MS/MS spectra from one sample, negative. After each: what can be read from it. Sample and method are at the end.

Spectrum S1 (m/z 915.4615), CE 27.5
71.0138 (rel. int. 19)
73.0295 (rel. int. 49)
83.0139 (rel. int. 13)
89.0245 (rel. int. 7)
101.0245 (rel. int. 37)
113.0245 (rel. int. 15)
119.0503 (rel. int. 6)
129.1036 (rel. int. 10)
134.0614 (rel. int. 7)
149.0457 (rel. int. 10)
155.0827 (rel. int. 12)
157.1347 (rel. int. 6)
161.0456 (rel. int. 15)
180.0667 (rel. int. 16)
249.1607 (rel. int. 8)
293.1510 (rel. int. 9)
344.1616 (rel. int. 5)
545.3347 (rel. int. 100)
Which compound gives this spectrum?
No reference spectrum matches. Formula: undetermined. By mass alone: 161.0456 C6H9O5-, 157.1347 C8H17N2O-, 155.0827 C7H11N2O2-, 149.0457 C5H9O5-, 129.1036 C6H13N2O-, 113.0245 C5H5O3-, 101.0245 C4H5O3-, 89.0245 C3H5O3-, 83.0139 C4H3O2-, 73.0295 C3H5O2-, 71.0138 C3H3O2-.

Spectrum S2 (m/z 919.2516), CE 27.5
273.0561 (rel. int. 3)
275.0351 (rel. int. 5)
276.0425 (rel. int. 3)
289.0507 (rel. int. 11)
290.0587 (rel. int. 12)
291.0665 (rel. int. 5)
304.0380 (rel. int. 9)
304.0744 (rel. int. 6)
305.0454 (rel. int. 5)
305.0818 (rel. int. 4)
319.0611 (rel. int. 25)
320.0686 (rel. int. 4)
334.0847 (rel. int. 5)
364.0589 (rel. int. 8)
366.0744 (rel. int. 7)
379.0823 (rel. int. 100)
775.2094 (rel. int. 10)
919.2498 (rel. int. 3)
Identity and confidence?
C42H47O23-; most likely C42H48O23 as [M-H]-. No structure assigned.
Peak formulas, by exact mass: 919.2498: precursor; 775.2094: C36H39O19-; 379.0823: C21H15O7-; 319.0611: C19H11O5-; 305.0818: C19H13O4-; 291.0665: C18H11O4-; 290.0587: C18H10O4-•

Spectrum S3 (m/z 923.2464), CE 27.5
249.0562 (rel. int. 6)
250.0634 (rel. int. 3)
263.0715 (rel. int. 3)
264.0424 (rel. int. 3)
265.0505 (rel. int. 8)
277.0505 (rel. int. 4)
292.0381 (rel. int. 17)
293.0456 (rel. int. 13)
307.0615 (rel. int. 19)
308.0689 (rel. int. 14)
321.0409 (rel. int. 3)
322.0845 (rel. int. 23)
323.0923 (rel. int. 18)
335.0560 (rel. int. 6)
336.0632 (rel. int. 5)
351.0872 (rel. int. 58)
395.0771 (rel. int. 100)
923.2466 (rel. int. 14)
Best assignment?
Ion formula probably C41H47O24-.
Peak formulas, by exact mass: 923.2466: precursor; 395.0771: C21H15O8-; 351.0872: C20H15O6-; 335.0560: C19H11O6-; 323.0923: C19H15O5-; 322.0845: C19H14O5-•; 308.0689: C18H12O5-•; 307.0615: C18H11O5-; 293.0456: C17H9O5-; 277.0505: C17H9O4-; 265.0505: C16H9O4-; 249.0562: C16H9O3-

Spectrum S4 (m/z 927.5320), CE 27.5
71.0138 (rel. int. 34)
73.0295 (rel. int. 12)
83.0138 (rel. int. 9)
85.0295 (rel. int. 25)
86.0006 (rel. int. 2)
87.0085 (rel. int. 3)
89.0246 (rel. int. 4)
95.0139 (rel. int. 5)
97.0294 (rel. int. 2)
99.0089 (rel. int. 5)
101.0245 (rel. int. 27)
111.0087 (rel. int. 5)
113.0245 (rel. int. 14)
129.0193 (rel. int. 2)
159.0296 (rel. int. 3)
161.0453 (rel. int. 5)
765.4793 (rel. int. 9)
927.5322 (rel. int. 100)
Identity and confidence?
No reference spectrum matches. Formula: undetermined. Neutral losses: C6H10O5 to 765.4793. By mass alone: 129.0193 C5H5O4-, 113.0245 C5H5O3-, 111.0087 C5H3O3-, 101.0245 C4H5O3-, 99.0089 C4H3O3-, 95.0139 C5H3O2-, 89.0246 C3H5O3-, 87.0085 C3H3O3-, 85.0295 C4H5O2-, 83.0138 C4H3O2-, 73.0295 C3H5O2-, 71.0138 C3H3O2-. Often a marker: 113.0245 (hexuronic acid or hexose fragment); isomers are possible.

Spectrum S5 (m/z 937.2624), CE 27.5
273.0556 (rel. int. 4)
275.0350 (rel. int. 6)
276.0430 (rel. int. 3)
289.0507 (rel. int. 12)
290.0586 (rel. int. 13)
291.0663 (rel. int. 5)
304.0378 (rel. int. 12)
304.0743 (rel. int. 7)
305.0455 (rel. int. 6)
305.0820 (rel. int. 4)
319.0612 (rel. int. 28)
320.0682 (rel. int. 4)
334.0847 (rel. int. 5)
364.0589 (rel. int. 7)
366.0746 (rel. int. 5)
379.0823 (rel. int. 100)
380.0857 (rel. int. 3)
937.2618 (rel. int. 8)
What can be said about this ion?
Ion formula probably C42H49O24-.
Peak formulas, by exact mass: 937.2618: precursor; 379.0823: C21H15O7-; 319.0612: C19H11O5-; 291.0663: C18H11O4-; 290.0586: C18H10O4-•

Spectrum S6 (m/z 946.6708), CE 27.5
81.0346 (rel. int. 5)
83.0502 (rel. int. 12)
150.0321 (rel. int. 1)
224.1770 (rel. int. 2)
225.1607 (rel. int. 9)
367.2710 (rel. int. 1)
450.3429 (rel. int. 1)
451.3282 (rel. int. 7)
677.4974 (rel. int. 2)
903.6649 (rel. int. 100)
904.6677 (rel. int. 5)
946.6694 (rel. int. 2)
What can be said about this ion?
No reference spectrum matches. Formula: undetermined. Neutral losses: HNCO to 903.6649. By mass alone: 83.0502 C5H7O-.

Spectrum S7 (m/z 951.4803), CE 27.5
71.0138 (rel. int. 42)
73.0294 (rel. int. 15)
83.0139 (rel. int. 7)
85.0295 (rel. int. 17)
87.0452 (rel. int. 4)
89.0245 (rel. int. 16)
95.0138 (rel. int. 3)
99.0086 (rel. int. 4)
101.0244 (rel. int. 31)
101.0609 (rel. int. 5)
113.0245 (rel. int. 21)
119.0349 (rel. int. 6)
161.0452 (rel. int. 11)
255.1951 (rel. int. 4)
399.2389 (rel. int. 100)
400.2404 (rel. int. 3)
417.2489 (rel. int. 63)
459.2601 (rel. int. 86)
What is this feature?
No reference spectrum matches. Formula: undetermined. By mass alone: 119.0349 C4H7O4-, 113.0245 C5H5O3-, 101.0609 C5H9O2-, 101.0244 C4H5O3-, 89.0245 C3H5O3-, 85.0295 C4H5O2-, 83.0139 C4H3O2-, 73.0294 C3H5O2-, 71.0138 C3H3O2-. Often a marker: 113.0245 (hexuronic acid or hexose fragment), 89.0245 (lactate); isomers are possible.

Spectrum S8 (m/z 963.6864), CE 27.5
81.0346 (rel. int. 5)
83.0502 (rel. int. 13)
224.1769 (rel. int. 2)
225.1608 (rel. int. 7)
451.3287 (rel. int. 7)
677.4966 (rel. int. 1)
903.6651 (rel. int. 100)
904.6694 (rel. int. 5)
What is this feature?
Tentatively O=C1CCCCC(=O)NCCCCCCNC(=O)CCCCC(=O)NCCCCCCNC(=O)CCCCC(=O)NCCCCCCNC(=O)CCCCC(=O)NCCCCCCN1 (C48H88N8O8, [M+CH3COO]-).
Peak formulas, by exact mass: 903.6651: C48H87N8O8- loss of C2H4O2; 225.1608: C12H21N2O2-; 83.0502: C5H7O-; 81.0346: C5H5O-
Possible structures for C48H88N8O8 [M+CH3COO]- (probability): O=C1CCCCC(=O)NCCCCCCNC(=O)CCCCC(=O)NCCCCCCNC(=O)CCCCC(=O)NCCCCCCNC(=O)CCCCC(=O)NCCCCCCN1: 0.68; not listed: 0.32

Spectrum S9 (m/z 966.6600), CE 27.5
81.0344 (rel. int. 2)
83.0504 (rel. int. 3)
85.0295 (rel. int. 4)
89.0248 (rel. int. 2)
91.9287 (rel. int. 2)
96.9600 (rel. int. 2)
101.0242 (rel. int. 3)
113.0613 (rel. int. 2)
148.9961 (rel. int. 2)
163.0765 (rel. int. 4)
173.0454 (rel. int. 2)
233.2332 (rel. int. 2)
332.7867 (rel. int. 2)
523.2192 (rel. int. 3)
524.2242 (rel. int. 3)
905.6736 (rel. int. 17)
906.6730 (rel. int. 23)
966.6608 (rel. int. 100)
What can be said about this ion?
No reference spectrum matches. Formula: undetermined. By mass alone: 113.0613 C6H9O2-, 101.0242 C4H5O3-, 89.0248 C3H5O3-, 85.0295 C4H5O2-, 83.0504 C5H7O-, 81.0344 C5H5O-.

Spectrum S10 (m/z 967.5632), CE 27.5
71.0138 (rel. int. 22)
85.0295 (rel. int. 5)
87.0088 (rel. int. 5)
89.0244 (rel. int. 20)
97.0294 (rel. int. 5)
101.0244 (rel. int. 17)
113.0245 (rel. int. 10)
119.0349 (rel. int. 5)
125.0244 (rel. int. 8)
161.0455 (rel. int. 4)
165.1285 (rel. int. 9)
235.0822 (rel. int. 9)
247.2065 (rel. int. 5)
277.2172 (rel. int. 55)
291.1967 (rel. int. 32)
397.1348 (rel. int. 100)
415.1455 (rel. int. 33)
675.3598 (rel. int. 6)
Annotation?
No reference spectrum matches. Formula: undetermined. By mass alone: 165.1285 C11H17O-, 125.0244 C6H5O3-, 119.0349 C4H7O4-, 113.0245 C5H5O3-, 101.0244 C4H5O3-, 89.0244 C3H5O3-, 71.0138 C3H3O2-. Often a marker: 89.0244 (lactate); isomers are possible.

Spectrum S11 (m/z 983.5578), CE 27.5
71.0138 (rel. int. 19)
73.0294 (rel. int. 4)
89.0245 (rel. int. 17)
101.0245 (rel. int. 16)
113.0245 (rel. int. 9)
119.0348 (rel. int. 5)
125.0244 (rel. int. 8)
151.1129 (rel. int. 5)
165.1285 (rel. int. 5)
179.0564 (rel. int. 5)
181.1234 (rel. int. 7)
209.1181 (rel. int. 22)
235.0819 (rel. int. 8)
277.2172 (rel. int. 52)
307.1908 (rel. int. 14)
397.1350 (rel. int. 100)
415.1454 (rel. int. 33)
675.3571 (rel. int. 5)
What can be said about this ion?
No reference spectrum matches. Formula: undetermined. By mass alone: 165.1285 C11H17O-, 125.0244 C6H5O3-, 113.0245 C5H5O3-, 101.0245 C4H5O3-, 89.0245 C3H5O3-, 71.0138 C3H3O2-. Often a marker: 89.0245 (lactate); isomers are possible.

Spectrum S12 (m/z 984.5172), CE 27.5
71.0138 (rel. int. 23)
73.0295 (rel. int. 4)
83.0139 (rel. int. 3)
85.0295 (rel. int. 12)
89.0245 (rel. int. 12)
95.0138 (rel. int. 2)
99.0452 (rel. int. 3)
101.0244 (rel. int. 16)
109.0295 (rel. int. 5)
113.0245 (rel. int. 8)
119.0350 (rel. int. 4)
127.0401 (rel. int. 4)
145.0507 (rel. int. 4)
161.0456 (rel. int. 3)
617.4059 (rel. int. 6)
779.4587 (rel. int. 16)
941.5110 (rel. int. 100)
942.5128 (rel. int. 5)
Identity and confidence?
C49H78NO19-; most likely C49H79NO19 as [M-H]-. No structure assigned.
Peak formulas, by exact mass: 941.5110: C48H77O18- loss of HNCO; 779.4587: C42H67O13-; 617.4059: C36H57O8-; 127.0401: C6H7O3-; 113.0245: C5H5O3-; 109.0295: C6H5O2-; 101.0244: C4H5O3-; 89.0245: C3H5O3-; 85.0295: C4H5O2-; 73.0295: C3H5O2-; 71.0138: C3H3O2-

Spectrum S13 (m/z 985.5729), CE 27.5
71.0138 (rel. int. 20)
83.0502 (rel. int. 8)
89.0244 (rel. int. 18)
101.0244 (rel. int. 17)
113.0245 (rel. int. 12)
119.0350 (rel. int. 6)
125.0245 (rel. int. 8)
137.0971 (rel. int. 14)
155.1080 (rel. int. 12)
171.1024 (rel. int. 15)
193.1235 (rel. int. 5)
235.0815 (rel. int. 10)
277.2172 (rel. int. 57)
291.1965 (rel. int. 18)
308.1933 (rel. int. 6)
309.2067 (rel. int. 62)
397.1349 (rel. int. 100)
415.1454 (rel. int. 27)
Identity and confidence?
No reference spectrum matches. Formula: undetermined. By mass alone: 171.1024 C9H15O3-, 155.1080 C9H15O2-, 137.0971 C9H13O-, 125.0245 C6H5O3-, 119.0350 C4H7O4-, 113.0245 C5H5O3-, 101.0244 C4H5O3-, 89.0244 C3H5O3-, 83.0502 C5H7O-, 71.0138 C3H3O2-. Often a marker: 89.0244 (lactate); isomers are possible.

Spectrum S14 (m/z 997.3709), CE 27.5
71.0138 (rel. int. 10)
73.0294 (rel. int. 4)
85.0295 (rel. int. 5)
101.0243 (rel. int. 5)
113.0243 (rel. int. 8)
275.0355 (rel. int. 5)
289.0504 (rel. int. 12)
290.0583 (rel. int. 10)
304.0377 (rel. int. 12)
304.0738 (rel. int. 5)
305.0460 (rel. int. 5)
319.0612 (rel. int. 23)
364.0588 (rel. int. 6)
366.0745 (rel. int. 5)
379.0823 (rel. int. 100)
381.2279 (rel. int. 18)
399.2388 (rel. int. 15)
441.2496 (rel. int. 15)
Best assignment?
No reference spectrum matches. Formula: undetermined. By mass alone: 113.0243 C5H5O3-, 71.0138 C3H3O2-.

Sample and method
Organism listed for the study: Rostellularia procumbens
Mass spectrometer: Q Exactive
Data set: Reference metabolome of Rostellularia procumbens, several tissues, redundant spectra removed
